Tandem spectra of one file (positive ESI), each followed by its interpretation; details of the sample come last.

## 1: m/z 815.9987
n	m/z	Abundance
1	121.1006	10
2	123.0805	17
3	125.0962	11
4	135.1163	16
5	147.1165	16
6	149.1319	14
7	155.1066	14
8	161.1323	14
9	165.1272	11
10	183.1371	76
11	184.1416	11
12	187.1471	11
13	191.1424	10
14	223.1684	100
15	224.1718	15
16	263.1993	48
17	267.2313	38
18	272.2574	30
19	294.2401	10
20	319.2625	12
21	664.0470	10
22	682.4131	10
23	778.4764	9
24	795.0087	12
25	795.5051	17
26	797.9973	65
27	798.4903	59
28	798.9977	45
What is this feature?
No formula scored well. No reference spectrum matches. Eluted at 14.7 min.

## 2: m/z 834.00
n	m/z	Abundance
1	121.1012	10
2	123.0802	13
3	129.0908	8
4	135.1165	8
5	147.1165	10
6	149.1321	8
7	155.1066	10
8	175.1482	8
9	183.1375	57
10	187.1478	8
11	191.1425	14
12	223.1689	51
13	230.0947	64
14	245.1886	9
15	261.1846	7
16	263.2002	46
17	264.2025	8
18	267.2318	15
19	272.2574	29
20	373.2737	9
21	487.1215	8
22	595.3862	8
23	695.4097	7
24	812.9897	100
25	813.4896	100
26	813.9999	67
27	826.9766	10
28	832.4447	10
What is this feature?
Small ions: 121.1012 C9H13+. No formula scored well. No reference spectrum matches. Eluted at 14.7 min.

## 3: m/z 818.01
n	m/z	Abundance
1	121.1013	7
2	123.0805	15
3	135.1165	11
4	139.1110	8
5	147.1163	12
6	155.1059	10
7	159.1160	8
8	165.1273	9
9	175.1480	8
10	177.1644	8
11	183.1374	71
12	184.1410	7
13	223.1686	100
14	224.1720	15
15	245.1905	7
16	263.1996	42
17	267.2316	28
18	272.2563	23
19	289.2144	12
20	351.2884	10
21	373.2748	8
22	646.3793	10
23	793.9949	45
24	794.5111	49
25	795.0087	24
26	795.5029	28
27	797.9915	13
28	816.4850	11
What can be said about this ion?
Small ions: 121.1013 C9H13+. No formula scored well. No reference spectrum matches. Eluted at 14.7 min.

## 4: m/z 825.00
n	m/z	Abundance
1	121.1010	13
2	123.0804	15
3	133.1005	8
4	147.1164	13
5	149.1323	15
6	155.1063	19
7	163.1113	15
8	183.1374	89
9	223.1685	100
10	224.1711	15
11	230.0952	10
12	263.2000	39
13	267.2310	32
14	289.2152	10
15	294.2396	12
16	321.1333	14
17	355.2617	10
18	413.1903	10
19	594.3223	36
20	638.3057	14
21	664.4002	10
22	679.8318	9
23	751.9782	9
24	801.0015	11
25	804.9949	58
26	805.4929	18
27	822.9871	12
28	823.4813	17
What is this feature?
Small ions: 121.1010 C9H13+. No formula scored well. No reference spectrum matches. Eluted at 14.7 min.

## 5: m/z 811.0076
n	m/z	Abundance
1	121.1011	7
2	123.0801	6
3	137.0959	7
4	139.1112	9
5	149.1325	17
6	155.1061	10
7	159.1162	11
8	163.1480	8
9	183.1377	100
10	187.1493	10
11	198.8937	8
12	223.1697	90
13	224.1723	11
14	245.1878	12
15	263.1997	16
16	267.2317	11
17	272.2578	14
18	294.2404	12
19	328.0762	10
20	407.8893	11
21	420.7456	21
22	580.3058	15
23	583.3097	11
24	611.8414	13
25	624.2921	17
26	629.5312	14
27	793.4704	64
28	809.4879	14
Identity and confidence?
Small ions: 163.1480 C12H19+, 149.1325 C11H17+, 121.1011 C9H13+. No formula scored well. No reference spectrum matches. Eluted at 14.7 min.

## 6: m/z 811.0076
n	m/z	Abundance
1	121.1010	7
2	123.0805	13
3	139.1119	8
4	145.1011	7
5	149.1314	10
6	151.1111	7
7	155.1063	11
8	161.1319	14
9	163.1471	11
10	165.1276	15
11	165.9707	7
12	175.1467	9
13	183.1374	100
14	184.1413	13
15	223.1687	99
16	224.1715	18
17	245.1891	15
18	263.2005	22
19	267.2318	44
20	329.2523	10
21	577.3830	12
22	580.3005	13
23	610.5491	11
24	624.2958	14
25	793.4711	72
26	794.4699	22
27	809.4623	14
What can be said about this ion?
Small ions: 145.1011 C11H13+, 121.1010 C9H13+. No formula scored well. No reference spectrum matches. Eluted at 14.7 min.

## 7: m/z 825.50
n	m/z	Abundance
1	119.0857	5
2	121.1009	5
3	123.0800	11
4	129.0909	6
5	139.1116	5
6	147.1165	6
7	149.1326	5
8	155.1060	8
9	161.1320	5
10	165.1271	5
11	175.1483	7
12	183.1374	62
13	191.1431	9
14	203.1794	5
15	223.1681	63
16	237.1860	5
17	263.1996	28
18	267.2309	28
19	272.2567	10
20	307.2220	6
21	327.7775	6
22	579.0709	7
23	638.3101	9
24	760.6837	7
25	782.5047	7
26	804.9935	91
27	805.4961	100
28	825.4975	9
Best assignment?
Small ions: 119.0857 C9H11+. No formula scored well. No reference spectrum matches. Eluted at 14.7 min.

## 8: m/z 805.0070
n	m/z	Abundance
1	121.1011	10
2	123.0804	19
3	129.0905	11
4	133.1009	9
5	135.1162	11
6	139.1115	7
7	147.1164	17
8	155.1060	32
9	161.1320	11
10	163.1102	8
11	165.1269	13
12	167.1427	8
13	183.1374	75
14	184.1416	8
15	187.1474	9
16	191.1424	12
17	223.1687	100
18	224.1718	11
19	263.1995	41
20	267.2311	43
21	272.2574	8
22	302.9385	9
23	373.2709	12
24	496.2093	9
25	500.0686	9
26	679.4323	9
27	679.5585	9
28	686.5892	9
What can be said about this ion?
Small ions: 121.1011 C9H13+. No formula scored well. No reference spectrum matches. Eluted at 14.8 min.

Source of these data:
Species: Theonella swinhoei
Instrument: Q Exactive
Preparation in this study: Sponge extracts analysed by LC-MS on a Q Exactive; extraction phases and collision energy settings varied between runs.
Dataset: Theonella swinhoei (white chemotype)
